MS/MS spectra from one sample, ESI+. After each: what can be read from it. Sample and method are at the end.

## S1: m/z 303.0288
> 40 %: 113.0594 [C6H9O2+], 273.0184 [C11H11Cl2N2O2+ loss of CH2O] | 10–40 %: 285.0182 [C12H11Cl2N2O2+ loss of H2O], 158.0597 [C10H8NO+], 163.0861 [C9H11N2O+], 58.0653 [C3H8N+], 118.0648 [C8H8N+], 146.0596 [C9H8NO+], 219.0312 [C11H8ClN2O+ loss of CH5ClO2], 130.0648 [C9H8N+]
Which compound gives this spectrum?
Ion C12H13Cl2N2O3+, likely [M+H]+ of C12H12Cl2N2O3; structure open. Confidence 0.90. Elutes at 1.3 min.

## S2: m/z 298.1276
> 40 %: 208.0963 [C11H14NO3+ loss of C3H6O3] | 10–40 %: 176.0701 [C10H10NO2+], 148.0389 [C8H6NO2+], 192.0650 [C10H10NO3+], 161.0592 [C10H9O2+], 148.0752 [C9H10NO+] | ≤ 10 %: 189.0909 [C12H13O2+], 133.0644 [C9H9O+], 280.1173 [C14H18NO5+ loss of H2O], 158.0597 [C10H8NO+]
Best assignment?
Tentatively Triticone E, CCC=C1C=CC(=O)C(O)C12C(=O)N(OC)C(C)(O)C2O (C14H19NO6, [M+H]+). Confidence 0.53. Elutes at 1.1 min.
Possible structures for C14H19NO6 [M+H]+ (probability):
53% Triticone E, CCC=C1C=CC(=O)C(O)C12C(=O)N(OC)C(C)(O)C2O
47% not listed

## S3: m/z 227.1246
> 40 %: 165.0879 [C8H14NaO2+ loss of C2H6O2], 151.0723 [C7H12NaO2+ loss of C3H8O2] | 10–40 %: 195.0984 [C9H16NaO3+ loss of CH4O] | ≤ 10 %: 86.0962, 167.0697, 197.1140 [C9H18NaO3+ loss of CH2O], 166.0926, 209.1151, 84.0554
Identity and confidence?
Tentative composition C10H20NaO4+. The call may need more than this one scan. Confidence 0.57. Elutes at 1.4 min.

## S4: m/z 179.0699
> 40 %: 179.0695 [precursor], 161.0592 [C10H9O2+ loss of H2O], 119.0489 [C8H7O+ loss of C2H4O2], 120.0442, 133.0645 [C9H9O+ loss of CH2O2] | 10–40 %: 95.0489 [C6H7O+ loss of C4H4O2], 105.0696 [C8H9+ loss of C2H2O3], 135.0438 [C8H7O2+ loss of C2H4O], 58.0653, 56.9649
Which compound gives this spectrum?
Ion C10H11O3+, likely [M+H]+ of C10H10O3; structure open. Confidence 0.89. Elutes at 1.5 min.

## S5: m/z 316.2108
> 40 %: 316.2108 [precursor], 216.1225 [C10H18NO4+], 102.0911 [C5H12NO+] | 10–40 %: 123.1165 [C9H15+], 176.0913 [C7H14NO4+], 159.0647 [C7H11O4+], 116.1067 [C6H14NO+] | ≤ 10 %: 81.0697 [C6H9+], 115.0387 [C5H7O3+], 84.0806 [C5H10N+]
Best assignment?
Tentatively COC(=O)CCC(=O)OCCN1C(C)(C)CC(O)CC1(C)C (C16H29NO5, [M+H]+). Confidence 0.61. Elutes at 1.6 min.
Possible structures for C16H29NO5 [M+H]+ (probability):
61% COC(=O)CCC(=O)OCCN1C(C)(C)CC(O)CC1(C)C
7% C=C(CC(=O)OC)OOCCN1C(C)(C)CC(O)CC1(C)C
5% COC(=O)CCC(=O)OCCN1C(C)(C)CCC(O)C1(C)C
27% not listed

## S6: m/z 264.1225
> 40 %: 223.0934, 95.0853 [C7H11+], 81.0697 [C6H9+], 192.1013 [C11H14NO2+ loss of C3H4O2], 203.0689 [C12H11O3+ loss of C2H7NO], 168.0778 [C9H12O3+•], 109.1010 [C8H13+], 139.0387 [C7H7O3+], 203.1061 [C13H15O2+ loss of CH3NO2], 245.2258
Identity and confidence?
Composition C14H18NO4+; not identified further. This scan alone may not settle the call. Confidence 0.95. Elutes at 1.4 min.

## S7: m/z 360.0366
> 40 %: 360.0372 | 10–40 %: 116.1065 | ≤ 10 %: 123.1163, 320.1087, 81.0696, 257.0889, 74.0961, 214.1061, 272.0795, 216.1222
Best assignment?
Ranked ion formulas (unconfirmed): C12H17ClNNaO6P+, score 0.20. Fragments with one fitting formula: 123.1163 C9H15+, 116.1065 C6H14NO+, 81.0696 C6H9+, 74.0961 C4H12N+. Elutes at 1.6 min.

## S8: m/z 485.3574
> 40 %: 485.3564 [precursor], 102.0911 [C5H12NO+] | 10–40 %: 302.1953 [C15H28NO5+ (*OC(=O)CCC(=O)OC1CC(C)(C)N(CCO)C(C)(C)C1)] | ≤ 10 %: 184.1695 [C11H22NO+ (*C1CC(C)(C)N(CCO)C(C)(C)C1)], 123.1164 [C9H15+], 128.1062, 84.0808
What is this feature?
[M+H]+ of C26H48N2O6, probably CC1(C)CC(OC(=O)CCC(=O)OC2CC(C)(C)N(CCO)C(C)(C)C2)CC(C)(C)N1CCO. Confidence 0.72. Elutes at 1.6 min.
Possible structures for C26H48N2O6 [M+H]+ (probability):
72% CC1(C)CC(OC(=O)CCC(=O)OC2CC(C)(C)N(CCO)C(C)(C)C2)CC(C)(C)N1CCO
4% CCON1C(C)(C)CC(OC(=O)CCC(=O)OC2CC(C)(C)N(OCC)C(C)(C)C2)CC1(C)C
24% not listed

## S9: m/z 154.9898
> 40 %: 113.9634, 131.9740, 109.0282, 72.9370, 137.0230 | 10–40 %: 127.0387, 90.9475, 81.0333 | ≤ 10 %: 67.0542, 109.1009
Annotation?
Probably not a sample metabolite as such: iron adduct ion, FeC4H7N2O+. Confidence 0.93. Elutes at 1.5 min.

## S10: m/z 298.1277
> 40 %: 208.0962 [C11H14NO3+ loss of C3H6O3] | 10–40 %: 176.0701 [C10H10NO2+], 148.0389 [C8H6NO2+], 192.0650 [C10H10NO3+], 161.0590 [C10H9O2+], 189.0910 [C12H13O2+], 148.0751 [C9H10NO+] | ≤ 10 %: 205.0855 [C12H13O3+ loss of C2H7NO3], 280.1169 [C14H18NO5+ loss of H2O], 207.1010 [C12H15O3+ loss of C2H5NO3]
Annotation?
Tentatively Triticone E, CCC=C1C=CC(=O)C(O)C12C(=O)N(OC)C(C)(O)C2O (C14H19NO6, [M+H]+). Confidence 0.53. Elutes at 1.2 min.
Possible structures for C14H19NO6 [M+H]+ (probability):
53% Triticone E, CCC=C1C=CC(=O)C(O)C12C(=O)N(OC)C(C)(O)C2O
47% not listed

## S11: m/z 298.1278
> 40 %: 208.0962 [C11H14NO3+ loss of C3H6O3], 81.0697 [C6H9+], 279.2310, 95.0853 [C7H11+] | 10–40 %: 71.0854 [C5H11+], 176.0703 [C10H10NO2+], 257.0241, 109.1009 [C8H13+], 67.0542 [C5H7+], 99.0802 [C6H11O+]
What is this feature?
Tentative composition C14H20NO6+. Confidence 0.77. Elutes at 1.7 min.

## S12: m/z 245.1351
> 40 %: 165.0879 [C6H9N6+ loss of C2H8O3], 195.0985 [C7H11N6O+ loss of CH6O2] | 10–40 %: 151.0723, 227.1245 [C8H15N6O2+ loss of H2O] | ≤ 10 %: 163.0723 [C6H7N6+ loss of C2H10O3], 181.0830, 228.1013, 166.0922, 183.0992, 213.1088
Best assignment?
Tentative composition C8H17N6O3+. Confidence 0.70. Elutes at 1.2 min.
Possible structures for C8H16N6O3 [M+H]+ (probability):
30% COCNc1nc(NCO)nc(NCOC)n1
18% COCN(COC)c1nc(N)nc(NCO)n1
52% not listed

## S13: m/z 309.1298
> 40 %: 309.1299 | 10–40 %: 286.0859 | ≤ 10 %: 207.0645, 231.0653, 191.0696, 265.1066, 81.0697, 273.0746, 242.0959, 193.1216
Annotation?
Tentative composition C14H22NaO6+. This ion alone may not settle the call. Elutes at 1.5 min.

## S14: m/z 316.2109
> 40 %: 316.2108 [precursor], 216.1225 [C10H18NO4+] | 10–40 %: 176.0913 [C7H14NO4+], 159.0648 [C7H11O4+] | ≤ 10 %: 102.0911 [C5H12NO+], 85.0646 [C5H9O+], 217.1260, 123.1165 [C9H15+], 115.0386 [C5H7O3+], 84.0805
What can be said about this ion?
Tentatively COC(=O)CCC(=O)OCCN1C(C)(C)CC(O)CC1(C)C (C16H29NO5, [M+H]+). Confidence 0.66. Elutes at 1.4 min.
Possible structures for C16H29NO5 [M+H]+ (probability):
66% COC(=O)CCC(=O)OCCN1C(C)(C)CC(O)CC1(C)C
6% C=C(CC(=O)OC)OOCCN1C(C)(C)CC(O)CC1(C)C
3% COC(=O)CCC(=O)OCCN1C(C)(C)CCC(O)C1(C)C
25% not listed

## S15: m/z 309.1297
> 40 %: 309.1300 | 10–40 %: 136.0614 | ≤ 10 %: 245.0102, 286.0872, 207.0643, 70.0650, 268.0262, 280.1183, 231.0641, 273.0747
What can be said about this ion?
Fragments with one fitting formula: 136.0614 C5H6N5+, 70.0650 C4H8N+. Elutes at 1.1 min.

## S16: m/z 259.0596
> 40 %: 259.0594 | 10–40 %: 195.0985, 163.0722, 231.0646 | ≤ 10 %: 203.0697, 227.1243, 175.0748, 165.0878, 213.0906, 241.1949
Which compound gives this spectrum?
Composition C14H11O5+; not identified further. This scan alone may not settle the call. Elutes at 1.1 min.

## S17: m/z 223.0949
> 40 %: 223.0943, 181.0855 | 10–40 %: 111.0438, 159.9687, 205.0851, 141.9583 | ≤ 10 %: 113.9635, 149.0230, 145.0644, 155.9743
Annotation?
Losses from the precursor: H2O to 205.0851, C2H2O to 181.0855. Fragments with one fitting formula: 111.0438 C6H7O2+. Elutes at 1.7 min.

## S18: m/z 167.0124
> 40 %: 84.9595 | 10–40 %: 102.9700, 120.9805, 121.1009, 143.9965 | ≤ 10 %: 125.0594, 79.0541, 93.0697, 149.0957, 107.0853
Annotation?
Probably not a sample metabolite as such: calcium adduct ion, CaC5H7N2O2+. This scan alone may not settle the call. Confidence 0.87. Elutes at 1.5 min.

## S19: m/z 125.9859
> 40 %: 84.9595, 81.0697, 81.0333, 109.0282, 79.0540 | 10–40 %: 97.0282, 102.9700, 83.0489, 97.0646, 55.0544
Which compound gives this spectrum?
Unknown. Elutes at 1.2 min.

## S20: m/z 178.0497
> 40 %: 178.0493 [precursor] | 10–40 %: 119.0488 [C8H7O+ loss of CHNO2], 136.0390 [C7H6NO2+ loss of C2H2O], 161.0592, 160.0388 [C9H6NO2+ loss of H2O], 58.0653, 133.0646 | ≤ 10 %: 150.0909, 91.0540 [C7H7+ loss of C2HNO3], 105.0696
What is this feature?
Ion C9H8NO3+, likely [M+H]+ of C9H7NO3; structure open. This scan alone may not settle the call. Confidence 0.84. Elutes at 1.4 min.
Possible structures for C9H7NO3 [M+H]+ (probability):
11% 4,6-dihydroxy-1H-quinolin-2-one, O=c1cc(O)c2cc(O)ccc2[nH]1
89% not listed

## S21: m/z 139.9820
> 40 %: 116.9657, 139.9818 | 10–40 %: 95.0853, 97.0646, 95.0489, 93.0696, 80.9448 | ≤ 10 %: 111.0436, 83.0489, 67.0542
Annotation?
Unknown. Elutes at 1.2 min.

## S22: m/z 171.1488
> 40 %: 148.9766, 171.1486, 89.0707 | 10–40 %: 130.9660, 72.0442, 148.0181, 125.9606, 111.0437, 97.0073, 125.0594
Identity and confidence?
Tentative composition C9H19N2O+. Some main peaks are unassigned, so the spectrum may be mixed. Elutes at 1.2 min.

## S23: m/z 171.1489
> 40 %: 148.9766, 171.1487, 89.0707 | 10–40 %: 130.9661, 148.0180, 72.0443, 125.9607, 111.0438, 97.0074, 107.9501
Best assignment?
Composition C9H19N2O+; not identified further. This scan alone may not settle the call. Some main peaks are unassigned, so the spectrum may be mixed. Elutes at 1.4 min.

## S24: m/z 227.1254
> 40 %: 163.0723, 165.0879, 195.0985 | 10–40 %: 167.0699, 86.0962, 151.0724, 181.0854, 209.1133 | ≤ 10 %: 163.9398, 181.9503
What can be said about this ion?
Losses from the precursor: CH4O to 195.0985. Fragments with one fitting formula: 167.0699 C9H11O3+, 86.0962 C5H12N+. Elutes at 1.2 min.

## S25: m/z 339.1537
> 40 %: 184.1693, 294.0957 [C14H16NO6+ loss of C2H7N], 149.0595 [C9H9O2+] | 10–40 %: 83.0853 [C6H11+], 298.2733, 97.1010 [C7H13+], 69.0700 [C5H9+], 185.1726 | ≤ 10 %: 57.0701 [C4H9+], 109.1012 [C8H13+]
What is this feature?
Tentative composition C16H23N2O6+. Confidence 0.63. Elutes at 1.6 min.

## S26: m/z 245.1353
> 40 %: 151.0723, 165.0879 [C6H9N6+ loss of C2H8O3] | 10–40 %: 86.0962 [C5H12N+], 195.0985 [C7H11N6O+ loss of CH6O2], 183.0985 [C6H11N6O+ loss of C2H6O2] | ≤ 10 %: 130.0648, 227.1243 [C8H15N6O2+ loss of H2O], 213.1092 [C7H13N6O2+ loss of CH4O], 91.0540, 81.0696
Which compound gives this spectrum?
Tentative composition C8H17N6O3+. Confidence 0.56. Elutes at 1.6 min.

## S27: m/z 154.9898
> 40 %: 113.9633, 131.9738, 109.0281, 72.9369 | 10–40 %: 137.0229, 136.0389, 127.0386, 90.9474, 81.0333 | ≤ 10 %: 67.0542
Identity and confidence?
Probably not a sample metabolite as such: iron adduct ion, FeC4H7N2O+. Confidence 0.94. Elutes at 1.3 min.

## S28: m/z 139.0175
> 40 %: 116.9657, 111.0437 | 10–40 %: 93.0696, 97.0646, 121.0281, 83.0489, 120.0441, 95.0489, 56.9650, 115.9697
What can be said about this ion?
Unassigned. Elutes at 1.1 min.

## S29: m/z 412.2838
> 40 %: 214.1069, 182.1171 [C10H16NO2+] | 10–40 %: 412.2830 [precursor], 170.1171 [C9H16NO2+], 394.2718 [C26H36NO2+ loss of H2O], 143.0852 [C11H11+], 213.1629 [C16H21+] | ≤ 10 %: 196.1329 [C11H18NO2+], 196.0960 [C10H14NO3+], 225.1630 [C17H21+]
Identity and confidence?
Composition C26H38NO3+; not identified further. Confidence 0.99. Elutes at 1.3 min.

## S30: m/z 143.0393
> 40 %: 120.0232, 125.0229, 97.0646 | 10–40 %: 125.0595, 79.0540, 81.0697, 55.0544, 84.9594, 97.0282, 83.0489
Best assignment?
Fragments with one fitting formula: 97.0646 C6H9O+, 83.0489 C5H7O+, 81.0697 C6H9+, 79.0540 C6H7+. Elutes at 1.3 min.

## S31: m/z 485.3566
> 40 %: 102.0911 [C5H12NO+] | 10–40 %: 184.1693 [C11H22NO+ (*C1CC(C)(C)N(CCO)C(C)(C)C1)], 123.1164 [C9H15+] | ≤ 10 %: 485.3583 [precursor], 128.1070 [C7H14NO+], 302.1965, 84.0807 [C5H10N+ tetrahydropyridinium (piperidine type)], 103.0946, 202.1072
Annotation?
[M+H]+ of C26H48N2O6, probably CC1(C)CC(OC(=O)CCC(=O)OC2CC(C)(C)N(CCO)C(C)(C)C2)CC(C)(C)N1CCO. Confidence 0.72. Elutes at 1.4 min.
Possible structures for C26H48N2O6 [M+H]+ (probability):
72% CC1(C)CC(OC(=O)CCC(=O)OC2CC(C)(C)N(CCO)C(C)(C)C2)CC(C)(C)N1CCO
4% CCON1C(C)(C)CC(OC(=O)CCC(=O)OC2CC(C)(C)N(OCC)C(C)(C)C2)CC1(C)C
24% not listed

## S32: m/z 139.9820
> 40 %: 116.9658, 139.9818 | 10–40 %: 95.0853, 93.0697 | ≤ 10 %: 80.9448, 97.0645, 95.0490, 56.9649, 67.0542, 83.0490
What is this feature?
Not annotated. Elutes at 1.5 min.

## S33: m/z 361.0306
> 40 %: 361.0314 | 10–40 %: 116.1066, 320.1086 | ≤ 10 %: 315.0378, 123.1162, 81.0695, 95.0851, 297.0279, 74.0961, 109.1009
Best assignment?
Tentative composition C15H14KO8+. This ion alone may not settle the call. Elutes at 1.5 min.

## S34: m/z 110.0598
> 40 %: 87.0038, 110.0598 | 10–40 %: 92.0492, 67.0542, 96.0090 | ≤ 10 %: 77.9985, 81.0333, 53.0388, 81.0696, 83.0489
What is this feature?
Ion C6H8NO+, likely [M+H]+ of C6H7NO; structure open. Some main peaks are unassigned, so the spectrum may be mixed. Elutes at 1.3 min.

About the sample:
Species: Alternaria
Instrument: Q Exactive
Material: fungal culture extract
Method: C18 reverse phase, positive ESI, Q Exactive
Extract: ethyl acetate
Time: 3 weeks
Study: Chemical and Genetic Fungal Diversity
Tags: LCMS, ALTERNARIA
Repository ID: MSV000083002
